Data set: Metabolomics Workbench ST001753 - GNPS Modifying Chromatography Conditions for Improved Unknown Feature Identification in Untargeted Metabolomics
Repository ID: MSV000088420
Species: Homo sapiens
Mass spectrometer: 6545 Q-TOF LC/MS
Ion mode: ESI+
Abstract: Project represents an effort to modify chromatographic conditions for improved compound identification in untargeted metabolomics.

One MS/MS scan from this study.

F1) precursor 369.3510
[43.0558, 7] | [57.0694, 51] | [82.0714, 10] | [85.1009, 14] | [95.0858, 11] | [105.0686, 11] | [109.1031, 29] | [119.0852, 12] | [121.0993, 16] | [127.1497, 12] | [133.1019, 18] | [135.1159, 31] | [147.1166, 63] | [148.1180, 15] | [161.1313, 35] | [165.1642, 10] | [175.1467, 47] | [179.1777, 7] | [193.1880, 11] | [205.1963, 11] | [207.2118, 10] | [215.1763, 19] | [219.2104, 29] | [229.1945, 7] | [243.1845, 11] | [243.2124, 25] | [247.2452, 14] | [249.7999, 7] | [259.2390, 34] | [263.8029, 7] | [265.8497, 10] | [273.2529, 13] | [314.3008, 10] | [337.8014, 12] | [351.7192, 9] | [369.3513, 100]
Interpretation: Likely Cholesterol, CC(C)CCCC(C)C1CCC2C3CC=C4CC(O)CCC4(C)C3CCC12C or a close isomer (C27H46O, [M+H-H2O]+).
Assigned peaks: 57.0694 = C4H9+; 85.1009 = C6H13+; 95.0858 = C7H11+; 105.0686 = C8H9+; 119.0852 = C9H11+; 133.1019 = C10H13+; 135.1159 = C10H15+; 147.1166 = C11H15+; 161.1313 = C12H17+; 165.1642 = C12H21+; 175.1467 = C13H19+; 219.2104 = C16H27+; 229.1945 = C17H25+; 369.3513 = C27H45+ precursor
Structure candidates, most likely first: Cholesterol, CC(C)CCCC(C)C1CCC2C3CC=C4CC(O)CCC4(C)C3CCC12C as [M+H-H2O]+: 0.17; CC(CCC(C)(C)C)C1CCC2C3CC=C4CC(O)CCC4(C)C3CCC12C as [M+H-H2O]+: 0.08; Cholesta-3,5-diene, CC(C)CCCC(C)C1CCC2C3CC=C4C=CCCC4(C)C3CCC12C as [M+H]+: 0.05; CC(C)CCCC(C)C1CCC2C3CC(O)C45CC4CCC5(C)C3CCC12C as [M+H-H2O]+: 0.05; something else: 0.65
